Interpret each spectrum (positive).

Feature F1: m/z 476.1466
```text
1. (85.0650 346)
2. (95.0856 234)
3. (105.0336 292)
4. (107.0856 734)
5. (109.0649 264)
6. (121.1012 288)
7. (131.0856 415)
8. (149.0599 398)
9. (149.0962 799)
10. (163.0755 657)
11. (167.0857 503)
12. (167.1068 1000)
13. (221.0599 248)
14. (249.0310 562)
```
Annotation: Small ions: 167.1068 C10H15O2+, 149.0962 C10H13O+, 131.0856 C10H11+, 121.1012 C9H13+, 109.0649 C7H9O+, 107.0856 C8H11+, 95.0856 C7H11+, 85.0650 C5H9O+. Candidate ion formulas, none certain: C23H27NO8P+, score 0.19. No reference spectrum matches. tR 621 s.

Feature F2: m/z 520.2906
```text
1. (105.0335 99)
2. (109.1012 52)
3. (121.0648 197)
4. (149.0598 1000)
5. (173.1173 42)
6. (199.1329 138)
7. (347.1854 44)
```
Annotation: Best ion formula, uncertain: C28H42NO8+. Confidence 0.63. tR 622 s.
Assigned peaks: 105.0335 C7H5O+; 109.1012 C8H13+; 121.0648 C8H9O+; 149.0598 C9H9O2+; 173.1173 C9H17O3+; 199.1329 C11H19O3+; 347.1854 C20H27O5+

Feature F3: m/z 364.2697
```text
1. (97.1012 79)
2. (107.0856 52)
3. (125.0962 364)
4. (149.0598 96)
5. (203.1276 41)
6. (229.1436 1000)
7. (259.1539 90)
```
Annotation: C18H38NO6+; most likely C18H34O6 as [M+NH4]+. No structure assigned. Some main peaks are unassigned, so the spectrum may be mixed. tR 623 s.

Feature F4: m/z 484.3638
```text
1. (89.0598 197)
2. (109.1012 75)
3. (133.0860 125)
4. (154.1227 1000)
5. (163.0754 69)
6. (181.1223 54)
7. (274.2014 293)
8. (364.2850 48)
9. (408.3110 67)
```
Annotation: C27H50NO6+; most likely C27H49NO6 as [M+H]+. No structure assigned. This scan alone may not settle the call. Confidence 0.80. tR 623 s.
Assigned peaks: 109.1012 C8H13+; 154.1227 C9H16NO+; 163.0754 C10H11O2+; 181.1223 C11H17O2+; 274.2014 C14H28NO4+; 364.2850 C22H38NO3+; 408.3110 C24H42NO4+ (loss of C3H8O2)

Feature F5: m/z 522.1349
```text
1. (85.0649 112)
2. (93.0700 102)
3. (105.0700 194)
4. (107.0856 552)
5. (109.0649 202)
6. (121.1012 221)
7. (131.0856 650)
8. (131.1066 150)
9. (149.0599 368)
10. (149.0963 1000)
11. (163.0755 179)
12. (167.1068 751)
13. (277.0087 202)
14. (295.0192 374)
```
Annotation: Small ions: 167.1068 C10H15O2+, 149.0963 C10H13O+, 131.1066 C7H15O2+, 131.0856 C10H11+, 121.1012 C9H13+, 109.0649 C7H9O+, 107.0856 C8H11+, 105.0700 C8H9+, 93.0700 C7H9+, 85.0649 C5H9O+. No confident formula. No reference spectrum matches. tR 623 s.

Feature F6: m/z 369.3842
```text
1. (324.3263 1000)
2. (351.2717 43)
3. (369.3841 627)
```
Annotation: Likely Stearamidopropyl dimethylamine, CCCCCCCCCCCCCCCCCC(=O)NCCCN(C)C or a close isomer (C23H48N2O, [M+H]+). Class: Fatty Acyls. Confidence 0.80. tR 624 s.
Candidates for C23H48N2O [M+H]+, with the chance of each: Stearamidopropyl dimethylamine, CCCCCCCCCCCCCCCCCC(=O)NCCCN(C)C, p=0.80; other, p=0.20
Assigned peaks: 324.3263 C21H42NO+ (loss of C2H7N); 369.3841 C23H49N2O+ precursor

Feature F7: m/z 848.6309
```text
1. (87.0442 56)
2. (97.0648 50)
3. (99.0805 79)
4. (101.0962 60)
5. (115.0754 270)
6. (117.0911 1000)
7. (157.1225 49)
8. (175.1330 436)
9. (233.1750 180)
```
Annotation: Likely CC(O)COC(C)COC(C)COC(C)COC(C)COC(C)COC(C)COC(C)COC(C)COC(C)COC(C)COC(C)COC(C)COC(C)CO (C42H86O15, [M+NH4]+). Class: Organooxygen compounds. Confidence 0.78. tR 625 s.
Candidates for C42H86O15 [M+NH4]+, with the chance of each: CC(O)COC(C)COC(C)COC(C)COC(C)COC(C)COC(C)COC(C)COC(C)COC(C)COC(C)COC(C)COC(C)COC(C)CO, p=0.78; other, p=0.22
Assigned peaks: 87.0442 C4H7O2+; 97.0648 C6H9O+; 99.0805 C6H11O+; 101.0962 C6H13O+; 115.0754 C6H11O2+; 117.0911 C6H13O2+; 157.1225 C9H17O2+; 175.1330 C9H19O3+; 233.1750 C12H25O4+

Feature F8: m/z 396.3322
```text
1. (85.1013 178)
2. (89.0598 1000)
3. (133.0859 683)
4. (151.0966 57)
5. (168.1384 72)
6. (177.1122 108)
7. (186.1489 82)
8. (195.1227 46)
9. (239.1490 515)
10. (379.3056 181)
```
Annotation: Tentatively 2-[2-[2-[2-(2-decoxyethoxy)ethoxy]ethoxy]ethoxy]ethanol, CCCCCCCCCCOCCOCCOCCOCCOCCO or a related isomer (C20H42O6, [M+NH4]+). Class: Organooxygen compounds. Confidence 0.50. tR 625 s.
Candidates for C20H42O6 [M+NH4]+, with the chance of each: 2-[2-[2-[2-(2-decoxyethoxy)ethoxy]ethoxy]ethoxy]ethanol, CCCCCCCCCCOCCOCCOCCOCCOCCO, p=0.50; CCCCC(C)CCCCOCCOCCOCCOCCOCCO, p=0.06; CCCCCCC(C)CCOCCOCCOCCOCCOCCO, p=0.05; CC(C)CCCCCCCOCCOCCOCCOCCOCCO, p=0.04; CCCCCC(C)CCCOCCOCCOCCOCCOCCO, p=0.04; other, p=0.31
Assigned peaks: 85.1013 C6H13+; 89.0598 C4H9O2+; 133.0859 C6H13O3+; 151.0966 C6H15O4+; 168.1384 C10H18NO+; 177.1122 C8H17O4+; 186.1489 C10H20NO2+; 195.1227 C8H19O5+; 239.1490 C10H23O6+; 379.3056 C20H43O6+ (loss of NH3)

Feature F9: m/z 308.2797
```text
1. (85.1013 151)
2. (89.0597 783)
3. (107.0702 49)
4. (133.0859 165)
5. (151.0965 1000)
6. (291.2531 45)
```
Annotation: Tentatively 2-[2-(2-decoxyethoxy)ethoxy]ethanol, CCCCCCCCCCOCCOCCOCCO or a related isomer (C16H34O4, [M+NH4]+). Class: Organooxygen compounds. Confidence 0.56. tR 625 s.
Candidates for C16H34O4 [M+NH4]+, with the chance of each: 2-[2-(2-decoxyethoxy)ethoxy]ethanol, CCCCCCCCCCOCCOCCOCCO, p=0.56; 2-[2-[2-(8-methylnonoxy)ethoxy]ethoxy]ethanol, CC(C)CCCCCCCOCCOCCOCCO, p=0.11; other, p=0.33
Assigned peaks: 85.1013 C6H13+; 107.0702 C4H11O3+; 151.0965 C6H15O4+; 291.2531 C16H35O4+ (loss of NH3)

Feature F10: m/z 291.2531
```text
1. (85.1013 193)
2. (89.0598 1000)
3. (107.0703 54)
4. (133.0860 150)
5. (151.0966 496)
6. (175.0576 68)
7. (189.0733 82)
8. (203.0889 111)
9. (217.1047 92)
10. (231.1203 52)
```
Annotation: Tentatively 2-[2-(2-decoxyethoxy)ethoxy]ethanol, CCCCCCCCCCOCCOCCOCCO or a related isomer (C16H34O4, [M+H]+). Class: Organooxygen compounds. Confidence 0.55. tR 626 s.
Candidates for C16H34O4 [M+H]+, with the chance of each: 2-[2-(2-decoxyethoxy)ethoxy]ethanol, CCCCCCCCCCOCCOCCOCCO, p=0.55; 2-[2-[2-(8-methylnonoxy)ethoxy]ethoxy]ethanol, CC(C)CCCCCCCOCCOCCOCCO, p=0.07; 2-[2-[2-(3-methylnonoxy)ethoxy]ethoxy]ethanol, CCCCCCC(C)CCOCCOCCOCCO, p=0.03; 2-[2-[2-(7-methylnonoxy)ethoxy]ethoxy]ethanol, CCC(C)CCCCCCOCCOCCOCCO, p=0.03; other, p=0.32
Assigned peaks: 85.1013 C6H13+; 107.0703 C4H11O3+; 151.0966 C6H15O4+

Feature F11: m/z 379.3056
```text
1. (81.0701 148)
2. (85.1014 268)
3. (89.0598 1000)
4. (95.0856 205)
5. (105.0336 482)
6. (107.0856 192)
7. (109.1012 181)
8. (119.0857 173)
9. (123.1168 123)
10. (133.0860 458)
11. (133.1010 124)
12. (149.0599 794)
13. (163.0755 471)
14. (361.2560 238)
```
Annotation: Best ion formula, uncertain: C20H43O6+. May be an in-source fragment. Confidence 0.75. tR 627 s.
Assigned peaks: 81.0701 C6H9+; 85.1014 C6H13+; 89.0598 C4H9O2+; 95.0856 C7H11+; 105.0336 C7H5O+; 107.0856 C8H11+; 109.1012 C8H13+; 119.0857 C9H11+; 123.1168 C9H15+; 133.0860 C6H13O3+; 133.1010 C10H13+

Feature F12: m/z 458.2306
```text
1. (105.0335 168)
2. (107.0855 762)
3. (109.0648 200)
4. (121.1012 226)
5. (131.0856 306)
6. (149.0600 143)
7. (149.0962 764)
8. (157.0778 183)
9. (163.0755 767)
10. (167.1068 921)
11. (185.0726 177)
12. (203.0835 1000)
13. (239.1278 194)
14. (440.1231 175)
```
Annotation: Small ions: 167.1068 C10H15O2+, 149.0962 C10H13O+, 131.0856 C10H11+, 121.1012 C9H13+, 109.0648 C7H9O+, 107.0855 C8H11+. Candidate ion formulas, none certain: C22H37NO7P+, score 0.31. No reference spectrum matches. tR 628 s.

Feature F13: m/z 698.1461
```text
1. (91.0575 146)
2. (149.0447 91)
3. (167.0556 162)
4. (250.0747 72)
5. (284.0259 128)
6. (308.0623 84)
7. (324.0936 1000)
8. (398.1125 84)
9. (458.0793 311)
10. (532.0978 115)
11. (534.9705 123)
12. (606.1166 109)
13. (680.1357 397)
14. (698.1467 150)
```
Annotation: Precursor loses H2O to 680.1357. Small ions: 149.0447 C5H9O5+. No confident formula. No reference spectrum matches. tR 629 s.

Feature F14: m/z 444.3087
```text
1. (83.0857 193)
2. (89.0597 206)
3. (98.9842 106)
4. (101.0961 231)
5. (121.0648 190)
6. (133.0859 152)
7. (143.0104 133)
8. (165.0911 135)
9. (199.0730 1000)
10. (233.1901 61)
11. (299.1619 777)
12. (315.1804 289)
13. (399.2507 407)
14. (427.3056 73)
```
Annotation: Best ion formula, uncertain: C20H47NO7P+. This scan alone may not settle the call. Confidence 0.83. tR 630 s.
Assigned peaks: 83.0857 C6H11+; 89.0597 C4H9O2+; 98.9842 H4O4P+; 101.0961 C6H13O+; 121.0648 C8H9O+; 133.0859 C6H13O3+; 143.0104 C2H8O5P+; 165.0911 C10H13O2+; 199.0730 C6H16O5P+; 233.1901 C16H25O+; 299.1619 C12H28O6P+; 399.2507 C18H40O7P+ (loss of C2H7N)

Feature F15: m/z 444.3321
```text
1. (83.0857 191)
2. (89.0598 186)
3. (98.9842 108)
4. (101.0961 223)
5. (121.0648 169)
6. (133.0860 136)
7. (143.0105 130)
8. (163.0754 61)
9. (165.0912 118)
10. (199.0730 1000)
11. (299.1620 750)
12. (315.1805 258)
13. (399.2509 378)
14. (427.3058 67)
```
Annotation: C24H46NO6+; most likely C24H42O6 as [M+NH4]+. No structure assigned. Some main peaks are unassigned, so the spectrum may be mixed. tR 630 s.

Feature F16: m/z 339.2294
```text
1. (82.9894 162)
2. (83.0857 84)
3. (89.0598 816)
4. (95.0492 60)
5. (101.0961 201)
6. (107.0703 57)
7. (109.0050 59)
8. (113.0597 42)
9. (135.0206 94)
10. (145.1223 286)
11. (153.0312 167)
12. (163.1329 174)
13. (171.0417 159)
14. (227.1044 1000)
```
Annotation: Best ion formula, uncertain: C16H36O5P+. Class: Organooxygen compounds. Confidence 0.88. tR 631 s.
Assigned peaks: 82.9894 H4O3P+; 83.0857 C6H11+; 89.0598 C4H9O2+; 95.0492 C6H7O+; 101.0961 C6H13O+; 109.0050 C2H6O3P+; 113.0597 C6H9O2+; 135.0206 C4H8O3P+; 145.1223 C8H17O2+; 153.0312 C4H10O4P+; 171.0417 C4H12O5P+; 227.1044 C8H20O5P+

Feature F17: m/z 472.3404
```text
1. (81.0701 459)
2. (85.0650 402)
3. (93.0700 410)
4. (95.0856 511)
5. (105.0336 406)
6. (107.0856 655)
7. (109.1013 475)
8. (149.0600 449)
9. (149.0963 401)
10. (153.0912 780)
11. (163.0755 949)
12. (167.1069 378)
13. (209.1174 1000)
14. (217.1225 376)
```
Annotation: Small ions: 167.1069 C10H15O2+, 153.0912 C9H13O2+, 149.0963 C10H13O+, 109.1013 C8H13+, 107.0856 C8H11+, 95.0856 C7H11+, 93.0700 C7H9+, 85.0650 C5H9O+, 81.0701 C6H9+. No confident formula. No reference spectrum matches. tR 631 s.

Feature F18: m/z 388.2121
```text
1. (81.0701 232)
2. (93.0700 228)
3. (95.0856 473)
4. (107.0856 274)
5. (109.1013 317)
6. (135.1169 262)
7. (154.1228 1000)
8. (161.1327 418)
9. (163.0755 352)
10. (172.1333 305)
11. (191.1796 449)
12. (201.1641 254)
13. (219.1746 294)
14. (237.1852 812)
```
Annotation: Best ion formula, uncertain: C22H30NO5+. Confidence 0.84. tR 632 s.
Assigned peaks: 81.0701 C6H9+; 93.0700 C7H9+; 95.0856 C7H11+; 107.0856 C8H11+; 109.1013 C8H13+; 135.1169 C10H15+; 154.1228 C9H16NO+; 161.1327 C12H17+; 163.0755 C10H11O2+; 172.1333 C9H18NO2+; 191.1796 C14H23+; 201.1641 C15H21+; 219.1746 C15H23O+; 237.1852 C15H25O2+

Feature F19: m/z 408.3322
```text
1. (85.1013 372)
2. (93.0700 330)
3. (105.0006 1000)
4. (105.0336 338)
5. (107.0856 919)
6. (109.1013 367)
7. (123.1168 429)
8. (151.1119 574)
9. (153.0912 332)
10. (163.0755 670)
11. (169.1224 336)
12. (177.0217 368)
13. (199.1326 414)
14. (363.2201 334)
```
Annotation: C21H46NO6+; most likely C21H42O6 as [M+NH4]+. No structure assigned. This scan alone may not settle the call. Confidence 0.92. tR 632 s.
Assigned peaks: 85.1013 C6H13+; 93.0700 C7H9+; 105.0336 C7H5O+; 107.0856 C8H11+; 109.1013 C8H13+; 123.1168 C9H15+; 151.1119 C10H15O+; 153.0912 C9H13O2+; 163.0755 C10H11O2+; 169.1224 C10H17O2+; 199.1326 C11H19O3+

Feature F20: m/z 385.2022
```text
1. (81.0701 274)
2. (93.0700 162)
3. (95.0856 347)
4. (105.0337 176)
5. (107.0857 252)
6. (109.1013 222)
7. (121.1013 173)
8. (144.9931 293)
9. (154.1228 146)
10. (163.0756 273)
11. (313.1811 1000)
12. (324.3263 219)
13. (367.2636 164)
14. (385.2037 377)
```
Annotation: C18H34NaO5S+; most likely C18H34O5S as [M+Na]+. No structure assigned. Confidence 0.77. tR 633 s.
Assigned peaks: 81.0701 C6H9+; 93.0700 C7H9+; 95.0856 C7H11+; 105.0337 C7H5O+; 107.0857 C8H11+; 109.1013 C8H13+; 121.1013 C9H13+; 144.9931 C3H6NaO3S+; 163.0756 C10H11O2+; 313.1811 C15H30NaO3S+ (loss of C3H4O2); 385.2037 C18H34NaO5S+ precursor

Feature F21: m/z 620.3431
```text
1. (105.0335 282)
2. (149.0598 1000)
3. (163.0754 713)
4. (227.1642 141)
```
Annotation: Best ion formula, uncertain: C33H50NO10+. Confidence 0.80. tR 633 s.
Assigned peaks: 105.0335 C7H5O+; 149.0598 C9H9O2+; 163.0754 C10H11O2+; 227.1642 C13H23O3+

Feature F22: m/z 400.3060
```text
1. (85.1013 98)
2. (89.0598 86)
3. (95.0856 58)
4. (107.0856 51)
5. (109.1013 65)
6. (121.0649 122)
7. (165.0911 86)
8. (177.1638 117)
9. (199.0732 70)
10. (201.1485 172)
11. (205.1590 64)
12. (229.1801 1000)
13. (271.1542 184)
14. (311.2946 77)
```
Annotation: C22H42NO5+; most likely C22H38O5 as [M+NH4]+. No structure assigned. Confidence 0.83. tR 634 s.
Assigned peaks: 85.1013 C6H13+; 95.0856 C7H11+; 107.0856 C8H11+; 109.1013 C8H13+; 121.0649 C8H9O+; 165.0911 C10H13O2+; 177.1638 C13H21+; 201.1485 C11H21O3+; 205.1590 C14H21O+; 229.1801 C13H25O3+; 271.1542 C14H23O5+; 311.2946 C20H39O2+ (loss of C2H3NO3)

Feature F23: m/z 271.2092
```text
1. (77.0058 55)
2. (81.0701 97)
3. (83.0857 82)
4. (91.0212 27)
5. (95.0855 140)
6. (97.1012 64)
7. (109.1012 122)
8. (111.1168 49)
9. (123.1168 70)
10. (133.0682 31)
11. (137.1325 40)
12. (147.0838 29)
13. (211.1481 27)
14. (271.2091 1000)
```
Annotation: C16H31OS+; most likely C16H30OS as [M+H]+. No structure assigned. Confidence 0.88. tR 634 s.
Assigned peaks: 77.0058 C2H5OS+; 81.0701 C6H9+; 83.0857 C6H11+; 91.0212 C3H7OS+; 95.0855 C7H11+; 97.1012 C7H13+; 109.1012 C8H13+; 111.1168 C8H15+; 123.1168 C9H15+; 133.0682 C6H13OS+; 137.1325 C10H17+; 147.0838 C7H15OS+; 271.2091 C16H31OS+ precursor

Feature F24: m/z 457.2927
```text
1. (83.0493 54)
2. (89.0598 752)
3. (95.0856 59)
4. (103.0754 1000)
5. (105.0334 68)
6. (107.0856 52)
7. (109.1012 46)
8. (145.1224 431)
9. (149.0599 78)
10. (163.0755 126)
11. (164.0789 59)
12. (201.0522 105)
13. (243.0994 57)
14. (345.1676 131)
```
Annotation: Small ions: 145.1224 C8H17O2+, 107.0856 C8H11+, 103.0754 C5H11O2+, 95.0856 C7H11+, 89.0598 C4H9O2+, 83.0493 C5H7O+. Commonly read as 89.0598 (polyethylene glycol unit), though other structures fit. Candidate ion formulas, none certain: C21H46O8P+, score 0.18. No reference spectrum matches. tR 634 s.

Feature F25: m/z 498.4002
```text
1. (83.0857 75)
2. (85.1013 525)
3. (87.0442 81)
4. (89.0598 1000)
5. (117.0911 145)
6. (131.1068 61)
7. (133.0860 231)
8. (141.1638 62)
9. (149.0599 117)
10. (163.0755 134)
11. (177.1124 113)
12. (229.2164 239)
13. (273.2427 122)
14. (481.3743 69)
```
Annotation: Tentatively CCCCCCCCCCCOCCOCCOCCOCCOCCOCCOCCO or a related isomer (C25H52O8, [M+NH4]+). Class: Organooxygen compounds. Confidence 0.50. tR 635 s.
Assigned peaks: 83.0857 C6H11+; 85.1013 C6H13+; 87.0442 C4H7O2+; 89.0598 C4H9O2+; 117.0911 C6H13O2+; 131.1068 C7H15O2+; 133.0860 C6H13O3+; 141.1638 C10H21+; 149.0599 C9H9O2+; 163.0755 C10H11O2+; 177.1124 C8H17O4+; 229.2164 C14H29O2+; 273.2427 C16H33O3+; 481.3743 C25H53O8+ (loss of NH3)

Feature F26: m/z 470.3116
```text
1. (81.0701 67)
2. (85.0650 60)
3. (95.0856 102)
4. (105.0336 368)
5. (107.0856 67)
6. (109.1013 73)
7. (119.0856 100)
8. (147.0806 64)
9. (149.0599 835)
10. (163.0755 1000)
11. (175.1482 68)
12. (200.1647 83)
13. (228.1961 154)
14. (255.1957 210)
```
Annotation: C25H44NO7+; most likely C25H40O7 as [M+NH4]+. No structure assigned. Confidence 0.83. tR 635 s.
Assigned peaks: 81.0701 C6H9+; 85.0650 C5H9O+; 95.0856 C7H11+; 105.0336 C7H5O+; 107.0856 C8H11+; 109.1013 C8H13+; 119.0856 C9H11+; 147.0806 C10H11O+; 149.0599 C9H9O2+; 163.0755 C10H11O2+; 175.1482 C13H19+; 200.1647 C11H22NO2+; 228.1961 C13H26NO2+; 255.1957 C15H27O3+

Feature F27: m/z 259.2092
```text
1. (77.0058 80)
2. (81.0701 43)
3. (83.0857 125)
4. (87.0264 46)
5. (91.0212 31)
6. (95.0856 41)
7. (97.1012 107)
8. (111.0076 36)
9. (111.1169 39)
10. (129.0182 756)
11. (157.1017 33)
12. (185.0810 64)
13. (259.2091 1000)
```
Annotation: Composition C15H31OS+; not identified further. This scan alone may not settle the call. tR 636 s.

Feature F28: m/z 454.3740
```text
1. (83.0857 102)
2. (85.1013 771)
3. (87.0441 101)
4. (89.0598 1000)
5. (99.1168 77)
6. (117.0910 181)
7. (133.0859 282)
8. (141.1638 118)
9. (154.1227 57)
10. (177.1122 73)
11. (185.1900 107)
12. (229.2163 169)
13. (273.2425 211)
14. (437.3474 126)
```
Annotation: Tentatively CCCCCCCCCCCOCCOCCOCCOCCOCCOCCO or a related isomer (C23H48O7, [M+NH4]+). Class: Organooxygen compounds. Confidence 0.51. tR 636 s.
Assigned peaks: 83.0857 C6H11+; 85.1013 C6H13+; 87.0441 C4H7O2+; 89.0598 C4H9O2+; 99.1168 C7H15+; 117.0910 C6H13O2+; 133.0859 C6H13O3+; 141.1638 C10H21+; 154.1227 C9H16NO+; 177.1122 C8H17O4+; 185.1900 C12H25O+; 229.2163 C14H29O2+; 437.3474 C23H49O7+ (loss of NH3)

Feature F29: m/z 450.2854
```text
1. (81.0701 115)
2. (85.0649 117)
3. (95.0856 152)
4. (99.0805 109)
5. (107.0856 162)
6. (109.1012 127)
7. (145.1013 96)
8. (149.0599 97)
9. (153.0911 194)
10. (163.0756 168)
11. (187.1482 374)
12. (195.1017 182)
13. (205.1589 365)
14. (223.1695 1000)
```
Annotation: Composition C25H40NO6+; not identified further. This scan alone may not settle the call. Confidence 0.91. tR 637 s.
Assigned peaks: 81.0701 C6H9+; 85.0649 C5H9O+; 95.0856 C7H11+; 99.0805 C6H11O+; 107.0856 C8H11+; 109.1012 C8H13+; 145.1013 C11H13+; 149.0599 C9H9O2+; 153.0911 C9H13O2+; 163.0756 C10H11O2+; 187.1482 C14H19+; 195.1017 C11H15O3+; 205.1589 C14H21O+; 223.1695 C14H23O2+

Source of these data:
Source given for the study: environmental samples
Instrument: Q Exactive
Study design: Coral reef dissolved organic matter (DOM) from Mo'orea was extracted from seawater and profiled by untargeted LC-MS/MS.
Setting: coral reef, Mo'orea
Method: Q Exactive LC-MS/MS, PPL extract
Material: seawater DOM (PPL extract)
Title: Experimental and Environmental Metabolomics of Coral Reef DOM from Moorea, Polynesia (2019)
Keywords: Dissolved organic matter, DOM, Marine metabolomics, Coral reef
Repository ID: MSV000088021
